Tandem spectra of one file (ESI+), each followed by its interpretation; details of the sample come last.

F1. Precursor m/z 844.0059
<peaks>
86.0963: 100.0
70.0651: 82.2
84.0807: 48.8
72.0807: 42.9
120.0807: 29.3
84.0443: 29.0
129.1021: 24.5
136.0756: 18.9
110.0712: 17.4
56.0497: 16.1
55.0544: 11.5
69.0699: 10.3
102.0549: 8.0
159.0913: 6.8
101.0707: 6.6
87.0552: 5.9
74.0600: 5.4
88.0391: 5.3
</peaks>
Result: Low-mass fragments fit 159.0913 C10H11N2+, 136.0756 C8H10NO+, 129.1021 C6H13N2O+, 120.0807 C8H10N+, 110.0712 C5H8N3+, 102.0549 C4H8NO2+, 101.0707 C4H9N2O+, 88.0391 C3H6NO2+, 87.0552 C3H7N2O+, 86.0963 C5H12N+, 84.0807 C5H10N+, 84.0443 C4H6NO+, 74.0600 C3H8NO+, 72.0807 C4H10N+, 70.0651 C4H8N+, 69.0699 C5H9+, 56.0497 C3H6N+, 55.0544 C4H7+. Eluted at 5.1 min.

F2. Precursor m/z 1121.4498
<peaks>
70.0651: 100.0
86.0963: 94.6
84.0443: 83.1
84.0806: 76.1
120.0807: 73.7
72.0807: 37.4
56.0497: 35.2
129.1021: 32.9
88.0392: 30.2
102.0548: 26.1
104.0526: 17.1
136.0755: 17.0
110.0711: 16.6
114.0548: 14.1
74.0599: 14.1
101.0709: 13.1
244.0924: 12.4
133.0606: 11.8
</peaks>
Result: Low-mass fragments fit 136.0755 C8H10NO+, 129.1021 C6H13N2O+, 120.0807 C8H10N+, 114.0548 C5H8NO2+, 110.0711 C5H8N3+, 102.0548 C4H8NO2+, 101.0709 C4H9N2O+, 88.0392 C3H6NO2+, 86.0963 C5H12N+, 84.0806 C5H10N+, 84.0443 C4H6NO+, 74.0599 C3H8NO+, 72.0807 C4H10N+, 70.0651 C4H8N+, 56.0497 C3H6N+. Eluted at 5.2 min.

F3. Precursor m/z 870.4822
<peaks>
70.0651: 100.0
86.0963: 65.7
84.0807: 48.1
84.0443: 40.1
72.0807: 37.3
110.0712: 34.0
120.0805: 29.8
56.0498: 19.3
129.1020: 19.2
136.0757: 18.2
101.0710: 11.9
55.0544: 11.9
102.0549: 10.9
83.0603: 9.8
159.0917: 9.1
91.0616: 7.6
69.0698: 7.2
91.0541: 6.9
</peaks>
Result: Low-mass fragments fit 159.0917 C10H11N2+, 136.0757 C8H10NO+, 129.1020 C6H13N2O+, 120.0805 C8H10N+, 110.0712 C5H8N3+, 102.0549 C4H8NO2+, 101.0710 C4H9N2O+, 91.0541 C7H7+, 86.0963 C5H12N+, 84.0807 C5H10N+, 84.0443 C4H6NO+, 83.0603 C4H7N2+, 72.0807 C4H10N+, 70.0651 C4H8N+, 69.0698 C5H9+, 56.0498 C3H6N+, 55.0544 C4H7+. Eluted at 5.1 min.

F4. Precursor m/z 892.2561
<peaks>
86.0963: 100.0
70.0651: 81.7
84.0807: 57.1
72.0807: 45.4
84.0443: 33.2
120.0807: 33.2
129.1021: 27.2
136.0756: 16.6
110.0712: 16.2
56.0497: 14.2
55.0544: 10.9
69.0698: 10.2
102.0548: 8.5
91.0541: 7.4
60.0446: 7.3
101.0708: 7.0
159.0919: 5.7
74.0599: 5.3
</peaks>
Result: Low-mass fragments fit 159.0919 C10H11N2+, 136.0756 C8H10NO+, 129.1021 C6H13N2O+, 120.0807 C8H10N+, 110.0712 C5H8N3+, 102.0548 C4H8NO2+, 101.0708 C4H9N2O+, 91.0541 C7H7+, 86.0963 C5H12N+, 84.0807 C5H10N+, 84.0443 C4H6NO+, 74.0599 C3H8NO+, 72.0807 C4H10N+, 70.0651 C4H8N+, 69.0698 C5H9+, 60.0446 C2H6NO+, 56.0497 C3H6N+, 55.0544 C4H7+. Eluted at 5.2 min.

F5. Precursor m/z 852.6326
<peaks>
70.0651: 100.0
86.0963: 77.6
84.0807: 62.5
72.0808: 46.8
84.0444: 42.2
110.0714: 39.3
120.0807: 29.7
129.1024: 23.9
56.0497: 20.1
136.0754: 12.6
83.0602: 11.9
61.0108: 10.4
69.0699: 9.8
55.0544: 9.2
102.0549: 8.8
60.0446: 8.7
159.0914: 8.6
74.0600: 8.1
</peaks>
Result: Low-mass fragments fit 159.0914 C10H11N2+, 136.0754 C8H10NO+, 129.1024 C6H13N2O+, 120.0807 C8H10N+, 110.0714 C5H8N3+, 102.0549 C4H8NO2+, 86.0963 C5H12N+, 84.0807 C5H10N+, 84.0444 C4H6NO+, 83.0602 C4H7N2+, 74.0600 C3H8NO+, 72.0808 C4H10N+, 70.0651 C4H8N+, 69.0699 C5H9+, 60.0446 C2H6NO+, 56.0497 C3H6N+, 55.0544 C4H7+. Eluted at 5.1 min.

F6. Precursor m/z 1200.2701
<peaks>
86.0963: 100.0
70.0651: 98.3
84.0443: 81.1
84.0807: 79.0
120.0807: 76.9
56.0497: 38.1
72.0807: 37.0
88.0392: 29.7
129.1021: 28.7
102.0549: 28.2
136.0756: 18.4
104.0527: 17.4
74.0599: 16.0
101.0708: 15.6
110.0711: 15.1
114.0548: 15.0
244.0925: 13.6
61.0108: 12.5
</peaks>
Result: Low-mass fragments fit 136.0756 C8H10NO+, 129.1021 C6H13N2O+, 120.0807 C8H10N+, 114.0548 C5H8NO2+, 110.0711 C5H8N3+, 102.0549 C4H8NO2+, 101.0708 C4H9N2O+, 88.0392 C3H6NO2+, 86.0963 C5H12N+, 84.0807 C5H10N+, 84.0443 C4H6NO+, 74.0599 C3H8NO+, 72.0807 C4H10N+, 70.0651 C4H8N+, 56.0497 C3H6N+. Eluted at 5.2 min.

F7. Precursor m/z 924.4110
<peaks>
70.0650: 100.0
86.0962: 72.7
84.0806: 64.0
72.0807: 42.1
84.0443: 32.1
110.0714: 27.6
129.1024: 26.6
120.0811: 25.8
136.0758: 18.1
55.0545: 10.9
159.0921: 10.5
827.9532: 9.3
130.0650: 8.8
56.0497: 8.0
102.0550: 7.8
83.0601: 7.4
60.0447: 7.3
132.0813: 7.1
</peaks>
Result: Low-mass fragments fit 159.0921 C10H11N2+, 136.0758 C8H10NO+, 132.0813 C9H10N+, 130.0650 C9H8N+, 129.1024 C6H13N2O+, 120.0811 C8H10N+, 110.0714 C5H8N3+, 102.0550 C4H8NO2+, 86.0962 C5H12N+, 84.0806 C5H10N+, 84.0443 C4H6NO+, 83.0601 C4H7N2+, 72.0807 C4H10N+, 70.0650 C4H8N+, 60.0447 C2H6NO+, 56.0497 C3H6N+, 55.0545 C4H7+. Eluted at 5.2 min.

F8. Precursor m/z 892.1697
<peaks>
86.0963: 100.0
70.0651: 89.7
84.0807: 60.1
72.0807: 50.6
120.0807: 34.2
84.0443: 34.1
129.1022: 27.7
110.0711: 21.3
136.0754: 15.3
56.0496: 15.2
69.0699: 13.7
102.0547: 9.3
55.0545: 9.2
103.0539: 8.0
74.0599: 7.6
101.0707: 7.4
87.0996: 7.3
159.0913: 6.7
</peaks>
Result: Low-mass fragments fit 159.0913 C10H11N2+, 136.0754 C8H10NO+, 129.1022 C6H13N2O+, 120.0807 C8H10N+, 110.0711 C5H8N3+, 103.0539 C8H7+, 102.0547 C4H8NO2+, 101.0707 C4H9N2O+, 86.0963 C5H12N+, 84.0807 C5H10N+, 84.0443 C4H6NO+, 74.0599 C3H8NO+, 72.0807 C4H10N+, 70.0651 C4H8N+, 69.0699 C5H9+, 56.0496 C3H6N+, 55.0545 C4H7+. Eluted at 5.2 min.

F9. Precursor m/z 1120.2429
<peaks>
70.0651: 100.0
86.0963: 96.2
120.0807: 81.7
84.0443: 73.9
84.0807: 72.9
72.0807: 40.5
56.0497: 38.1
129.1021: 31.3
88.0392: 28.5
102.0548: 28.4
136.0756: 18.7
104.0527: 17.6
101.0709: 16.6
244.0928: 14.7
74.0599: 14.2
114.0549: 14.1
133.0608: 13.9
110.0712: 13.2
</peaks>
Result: Low-mass fragments fit 136.0756 C8H10NO+, 129.1021 C6H13N2O+, 120.0807 C8H10N+, 114.0549 C5H8NO2+, 110.0712 C5H8N3+, 102.0548 C4H8NO2+, 101.0709 C4H9N2O+, 88.0392 C3H6NO2+, 86.0963 C5H12N+, 84.0807 C5H10N+, 84.0443 C4H6NO+, 74.0599 C3H8NO+, 72.0807 C4H10N+, 70.0651 C4H8N+, 56.0497 C3H6N+. Eluted at 5.1 min.

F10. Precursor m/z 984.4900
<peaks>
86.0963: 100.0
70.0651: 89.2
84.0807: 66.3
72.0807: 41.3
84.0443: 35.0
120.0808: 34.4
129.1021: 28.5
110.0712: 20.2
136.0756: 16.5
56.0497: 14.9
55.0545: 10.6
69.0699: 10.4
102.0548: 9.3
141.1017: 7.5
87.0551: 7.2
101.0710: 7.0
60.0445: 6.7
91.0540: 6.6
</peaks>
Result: Low-mass fragments fit 136.0756 C8H10NO+, 129.1021 C6H13N2O+, 120.0808 C8H10N+, 110.0712 C5H8N3+, 102.0548 C4H8NO2+, 101.0710 C4H9N2O+, 91.0540 C7H7+, 87.0551 C3H7N2O+, 86.0963 C5H12N+, 84.0807 C5H10N+, 84.0443 C4H6NO+, 72.0807 C4H10N+, 70.0651 C4H8N+, 69.0699 C5H9+, 60.0445 C2H6NO+, 56.0497 C3H6N+, 55.0545 C4H7+. Eluted at 5.1 min.

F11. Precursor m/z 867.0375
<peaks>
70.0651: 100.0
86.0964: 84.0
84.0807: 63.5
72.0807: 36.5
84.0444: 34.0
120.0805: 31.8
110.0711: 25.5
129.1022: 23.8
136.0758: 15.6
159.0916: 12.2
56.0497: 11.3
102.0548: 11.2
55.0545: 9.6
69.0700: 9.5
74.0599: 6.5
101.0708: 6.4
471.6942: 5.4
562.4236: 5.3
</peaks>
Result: Low-mass fragments fit 159.0916 C10H11N2+, 136.0758 C8H10NO+, 129.1022 C6H13N2O+, 120.0805 C8H10N+, 110.0711 C5H8N3+, 102.0548 C4H8NO2+, 101.0708 C4H9N2O+, 86.0964 C5H12N+, 84.0807 C5H10N+, 84.0444 C4H6NO+, 74.0599 C3H8NO+, 72.0807 C4H10N+, 70.0651 C4H8N+, 69.0700 C5H9+, 56.0497 C3H6N+, 55.0545 C4H7+. Eluted at 5.1 min.

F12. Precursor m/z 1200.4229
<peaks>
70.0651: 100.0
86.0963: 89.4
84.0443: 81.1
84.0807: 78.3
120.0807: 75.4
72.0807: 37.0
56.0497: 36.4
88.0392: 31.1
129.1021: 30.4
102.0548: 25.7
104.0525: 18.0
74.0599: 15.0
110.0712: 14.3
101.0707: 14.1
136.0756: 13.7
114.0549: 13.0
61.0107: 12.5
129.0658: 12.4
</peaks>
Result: Low-mass fragments fit 136.0756 C8H10NO+, 129.1021 C6H13N2O+, 129.0658 C5H9N2O2+, 120.0807 C8H10N+, 114.0549 C5H8NO2+, 110.0712 C5H8N3+, 102.0548 C4H8NO2+, 101.0707 C4H9N2O+, 88.0392 C3H6NO2+, 86.0963 C5H12N+, 84.0807 C5H10N+, 84.0443 C4H6NO+, 74.0599 C3H8NO+, 72.0807 C4H10N+, 70.0651 C4H8N+, 56.0497 C3H6N+. Eluted at 5.2 min.

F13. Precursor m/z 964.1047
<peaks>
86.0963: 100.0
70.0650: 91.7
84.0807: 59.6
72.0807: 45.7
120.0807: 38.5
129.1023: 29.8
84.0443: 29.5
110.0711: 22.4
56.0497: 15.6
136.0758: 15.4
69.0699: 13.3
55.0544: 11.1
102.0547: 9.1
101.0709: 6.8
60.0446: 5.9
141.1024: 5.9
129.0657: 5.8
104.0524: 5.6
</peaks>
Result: Low-mass fragments fit 141.1024 C7H13N2O+, 136.0758 C8H10NO+, 129.1023 C6H13N2O+, 129.0657 C5H9N2O2+, 120.0807 C8H10N+, 110.0711 C5H8N3+, 102.0547 C4H8NO2+, 101.0709 C4H9N2O+, 86.0963 C5H12N+, 84.0807 C5H10N+, 84.0443 C4H6NO+, 72.0807 C4H10N+, 70.0650 C4H8N+, 69.0699 C5H9+, 60.0446 C2H6NO+, 56.0497 C3H6N+, 55.0544 C4H7+. Eluted at 5.2 min.

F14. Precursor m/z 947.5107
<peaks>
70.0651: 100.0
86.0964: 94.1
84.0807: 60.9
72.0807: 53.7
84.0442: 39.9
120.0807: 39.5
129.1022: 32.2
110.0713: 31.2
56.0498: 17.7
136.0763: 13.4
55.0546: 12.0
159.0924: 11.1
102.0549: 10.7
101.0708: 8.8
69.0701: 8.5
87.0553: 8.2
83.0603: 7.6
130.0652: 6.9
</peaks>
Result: Low-mass fragments fit 130.0652 C9H8N+, 129.1022 C6H13N2O+, 120.0807 C8H10N+, 110.0713 C5H8N3+, 102.0549 C4H8NO2+, 101.0708 C4H9N2O+, 87.0553 C3H7N2O+, 86.0964 C5H12N+, 84.0807 C5H10N+, 84.0442 C4H6NO+, 83.0603 C4H7N2+, 72.0807 C4H10N+, 70.0651 C4H8N+, 69.0701 C5H9+, 56.0498 C3H6N+, 55.0546 C4H7+. Eluted at 5.1 min.

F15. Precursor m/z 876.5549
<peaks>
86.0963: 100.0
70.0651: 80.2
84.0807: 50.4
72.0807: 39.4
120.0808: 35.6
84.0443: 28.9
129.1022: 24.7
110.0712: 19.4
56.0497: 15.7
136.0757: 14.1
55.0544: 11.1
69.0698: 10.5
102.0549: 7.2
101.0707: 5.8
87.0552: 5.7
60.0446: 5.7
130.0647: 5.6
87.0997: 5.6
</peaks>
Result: Low-mass fragments fit 136.0757 C8H10NO+, 130.0647 C9H8N+, 129.1022 C6H13N2O+, 120.0808 C8H10N+, 110.0712 C5H8N3+, 102.0549 C4H8NO2+, 101.0707 C4H9N2O+, 87.0552 C3H7N2O+, 86.0963 C5H12N+, 84.0807 C5H10N+, 84.0443 C4H6NO+, 72.0807 C4H10N+, 70.0651 C4H8N+, 69.0698 C5H9+, 60.0446 C2H6NO+, 56.0497 C3H6N+, 55.0544 C4H7+. Eluted at 5.1 min.

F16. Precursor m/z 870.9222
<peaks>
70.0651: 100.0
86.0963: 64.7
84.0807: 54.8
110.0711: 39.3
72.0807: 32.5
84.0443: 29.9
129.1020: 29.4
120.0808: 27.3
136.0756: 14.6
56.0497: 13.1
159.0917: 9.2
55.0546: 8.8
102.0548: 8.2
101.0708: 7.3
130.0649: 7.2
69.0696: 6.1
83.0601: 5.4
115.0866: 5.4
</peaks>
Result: Low-mass fragments fit 159.0917 C10H11N2+, 136.0756 C8H10NO+, 130.0649 C9H8N+, 129.1020 C6H13N2O+, 120.0808 C8H10N+, 115.0866 C5H11N2O+, 110.0711 C5H8N3+, 102.0548 C4H8NO2+, 101.0708 C4H9N2O+, 86.0963 C5H12N+, 84.0807 C5H10N+, 84.0443 C4H6NO+, 83.0601 C4H7N2+, 72.0807 C4H10N+, 70.0651 C4H8N+, 69.0696 C5H9+, 56.0497 C3H6N+, 55.0546 C4H7+. Eluted at 5.1 min.

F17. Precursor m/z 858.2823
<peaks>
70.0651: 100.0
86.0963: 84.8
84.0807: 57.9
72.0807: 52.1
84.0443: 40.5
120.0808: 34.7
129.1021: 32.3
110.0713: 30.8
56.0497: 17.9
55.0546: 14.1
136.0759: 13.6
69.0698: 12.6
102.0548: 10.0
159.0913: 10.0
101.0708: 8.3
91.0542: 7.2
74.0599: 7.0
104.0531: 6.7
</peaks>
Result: Low-mass fragments fit 159.0913 C10H11N2+, 136.0759 C8H10NO+, 129.1021 C6H13N2O+, 120.0808 C8H10N+, 110.0713 C5H8N3+, 102.0548 C4H8NO2+, 101.0708 C4H9N2O+, 91.0542 C7H7+, 86.0963 C5H12N+, 84.0807 C5H10N+, 84.0443 C4H6NO+, 74.0599 C3H8NO+, 72.0807 C4H10N+, 70.0651 C4H8N+, 69.0698 C5H9+, 56.0497 C3H6N+, 55.0546 C4H7+. Eluted at 5.1 min.

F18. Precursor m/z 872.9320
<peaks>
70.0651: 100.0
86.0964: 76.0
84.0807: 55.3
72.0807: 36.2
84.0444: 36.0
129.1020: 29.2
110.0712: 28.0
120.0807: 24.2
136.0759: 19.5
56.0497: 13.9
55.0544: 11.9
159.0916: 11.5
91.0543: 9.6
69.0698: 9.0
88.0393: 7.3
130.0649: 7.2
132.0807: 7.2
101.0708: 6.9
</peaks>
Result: Low-mass fragments fit 159.0916 C10H11N2+, 136.0759 C8H10NO+, 132.0807 C9H10N+, 130.0649 C9H8N+, 129.1020 C6H13N2O+, 120.0807 C8H10N+, 110.0712 C5H8N3+, 101.0708 C4H9N2O+, 91.0543 C7H7+, 88.0393 C3H6NO2+, 86.0964 C5H12N+, 84.0807 C5H10N+, 84.0444 C4H6NO+, 72.0807 C4H10N+, 70.0651 C4H8N+, 69.0698 C5H9+, 56.0497 C3H6N+, 55.0544 C4H7+. Eluted at 5.1 min.

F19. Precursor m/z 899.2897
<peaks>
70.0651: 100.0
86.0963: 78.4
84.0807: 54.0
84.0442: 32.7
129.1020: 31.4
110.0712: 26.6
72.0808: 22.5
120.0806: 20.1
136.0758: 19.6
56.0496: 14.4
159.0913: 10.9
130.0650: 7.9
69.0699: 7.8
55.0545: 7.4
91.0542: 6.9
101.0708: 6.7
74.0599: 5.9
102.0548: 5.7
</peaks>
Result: Low-mass fragments fit 159.0913 C10H11N2+, 136.0758 C8H10NO+, 130.0650 C9H8N+, 129.1020 C6H13N2O+, 120.0806 C8H10N+, 110.0712 C5H8N3+, 102.0548 C4H8NO2+, 101.0708 C4H9N2O+, 91.0542 C7H7+, 86.0963 C5H12N+, 84.0807 C5H10N+, 84.0442 C4H6NO+, 74.0599 C3H8NO+, 72.0808 C4H10N+, 70.0651 C4H8N+, 69.0699 C5H9+, 56.0496 C3H6N+, 55.0545 C4H7+. Eluted at 5.1 min.

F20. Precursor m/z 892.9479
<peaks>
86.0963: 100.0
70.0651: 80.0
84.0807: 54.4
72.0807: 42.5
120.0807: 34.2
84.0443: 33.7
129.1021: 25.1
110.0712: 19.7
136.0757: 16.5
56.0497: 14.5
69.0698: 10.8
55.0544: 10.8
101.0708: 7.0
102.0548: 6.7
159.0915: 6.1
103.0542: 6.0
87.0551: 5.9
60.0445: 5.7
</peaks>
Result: Low-mass fragments fit 159.0915 C10H11N2+, 136.0757 C8H10NO+, 129.1021 C6H13N2O+, 120.0807 C8H10N+, 110.0712 C5H8N3+, 103.0542 C8H7+, 102.0548 C4H8NO2+, 101.0708 C4H9N2O+, 87.0551 C3H7N2O+, 86.0963 C5H12N+, 84.0807 C5H10N+, 84.0443 C4H6NO+, 72.0807 C4H10N+, 70.0651 C4H8N+, 69.0698 C5H9+, 60.0445 C2H6NO+, 56.0497 C3H6N+, 55.0544 C4H7+. Eluted at 5.1 min.

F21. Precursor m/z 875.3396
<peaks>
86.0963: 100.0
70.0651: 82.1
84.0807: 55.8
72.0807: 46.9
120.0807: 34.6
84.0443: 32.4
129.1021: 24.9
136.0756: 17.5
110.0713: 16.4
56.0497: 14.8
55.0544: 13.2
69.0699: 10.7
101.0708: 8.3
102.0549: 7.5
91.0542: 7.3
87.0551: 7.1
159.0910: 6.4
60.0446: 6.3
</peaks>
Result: Low-mass fragments fit 159.0910 C10H11N2+, 136.0756 C8H10NO+, 129.1021 C6H13N2O+, 120.0807 C8H10N+, 110.0713 C5H8N3+, 102.0549 C4H8NO2+, 101.0708 C4H9N2O+, 91.0542 C7H7+, 87.0551 C3H7N2O+, 86.0963 C5H12N+, 84.0807 C5H10N+, 84.0443 C4H6NO+, 72.0807 C4H10N+, 70.0651 C4H8N+, 69.0699 C5H9+, 60.0446 C2H6NO+, 56.0497 C3H6N+, 55.0544 C4H7+. Eluted at 5.1 min.

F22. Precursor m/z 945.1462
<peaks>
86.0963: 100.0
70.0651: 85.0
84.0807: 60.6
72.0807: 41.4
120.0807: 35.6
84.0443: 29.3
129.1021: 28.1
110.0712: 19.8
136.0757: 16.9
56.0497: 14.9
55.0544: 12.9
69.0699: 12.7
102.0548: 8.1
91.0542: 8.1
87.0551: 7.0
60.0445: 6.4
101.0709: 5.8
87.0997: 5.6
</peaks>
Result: Low-mass fragments fit 136.0757 C8H10NO+, 129.1021 C6H13N2O+, 120.0807 C8H10N+, 110.0712 C5H8N3+, 102.0548 C4H8NO2+, 101.0709 C4H9N2O+, 91.0542 C7H7+, 87.0551 C3H7N2O+, 86.0963 C5H12N+, 84.0807 C5H10N+, 84.0443 C4H6NO+, 72.0807 C4H10N+, 70.0651 C4H8N+, 69.0699 C5H9+, 60.0445 C2H6NO+, 56.0497 C3H6N+, 55.0544 C4H7+. Eluted at 5.1 min.

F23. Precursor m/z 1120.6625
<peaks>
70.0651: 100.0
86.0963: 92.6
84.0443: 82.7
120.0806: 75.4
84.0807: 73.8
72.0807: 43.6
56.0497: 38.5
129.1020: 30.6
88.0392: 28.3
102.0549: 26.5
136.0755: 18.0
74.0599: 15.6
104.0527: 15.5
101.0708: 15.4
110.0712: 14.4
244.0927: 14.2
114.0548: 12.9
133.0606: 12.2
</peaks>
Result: Low-mass fragments fit 136.0755 C8H10NO+, 129.1020 C6H13N2O+, 120.0806 C8H10N+, 114.0548 C5H8NO2+, 110.0712 C5H8N3+, 102.0549 C4H8NO2+, 101.0708 C4H9N2O+, 88.0392 C3H6NO2+, 86.0963 C5H12N+, 84.0807 C5H10N+, 84.0443 C4H6NO+, 74.0599 C3H8NO+, 72.0807 C4H10N+, 70.0651 C4H8N+, 56.0497 C3H6N+. Eluted at 5.2 min.

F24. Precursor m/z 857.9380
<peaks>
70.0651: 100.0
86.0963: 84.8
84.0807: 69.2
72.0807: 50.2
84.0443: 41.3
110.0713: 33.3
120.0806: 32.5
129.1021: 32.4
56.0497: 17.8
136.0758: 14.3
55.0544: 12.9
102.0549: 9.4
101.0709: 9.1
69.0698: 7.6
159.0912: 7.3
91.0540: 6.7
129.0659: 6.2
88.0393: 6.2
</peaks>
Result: Low-mass fragments fit 159.0912 C10H11N2+, 136.0758 C8H10NO+, 129.1021 C6H13N2O+, 129.0659 C5H9N2O2+, 120.0806 C8H10N+, 110.0713 C5H8N3+, 102.0549 C4H8NO2+, 101.0709 C4H9N2O+, 91.0540 C7H7+, 88.0393 C3H6NO2+, 86.0963 C5H12N+, 84.0807 C5H10N+, 84.0443 C4H6NO+, 72.0807 C4H10N+, 70.0651 C4H8N+, 69.0698 C5H9+, 56.0497 C3H6N+, 55.0544 C4H7+. Eluted at 5.1 min.

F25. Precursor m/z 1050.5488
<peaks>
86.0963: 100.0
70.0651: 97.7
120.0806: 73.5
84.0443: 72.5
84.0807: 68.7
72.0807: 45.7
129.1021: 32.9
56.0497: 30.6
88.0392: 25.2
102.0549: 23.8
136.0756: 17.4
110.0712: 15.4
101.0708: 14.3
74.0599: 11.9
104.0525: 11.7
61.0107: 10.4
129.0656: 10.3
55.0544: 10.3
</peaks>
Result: Low-mass fragments fit 136.0756 C8H10NO+, 129.1021 C6H13N2O+, 129.0656 C5H9N2O2+, 120.0806 C8H10N+, 110.0712 C5H8N3+, 102.0549 C4H8NO2+, 101.0708 C4H9N2O+, 88.0392 C3H6NO2+, 86.0963 C5H12N+, 84.0807 C5H10N+, 84.0443 C4H6NO+, 74.0599 C3H8NO+, 72.0807 C4H10N+, 70.0651 C4H8N+, 56.0497 C3H6N+, 55.0544 C4H7+. Eluted at 5.2 min.

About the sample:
Sample origin: Mus musculus
MS platform: Q Exactive
Study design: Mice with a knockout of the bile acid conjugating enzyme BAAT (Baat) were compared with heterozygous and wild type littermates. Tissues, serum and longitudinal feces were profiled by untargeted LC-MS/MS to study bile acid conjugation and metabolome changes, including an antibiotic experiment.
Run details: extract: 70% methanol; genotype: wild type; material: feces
Dataset: BAAT knockout mouse metabolome
MassIVE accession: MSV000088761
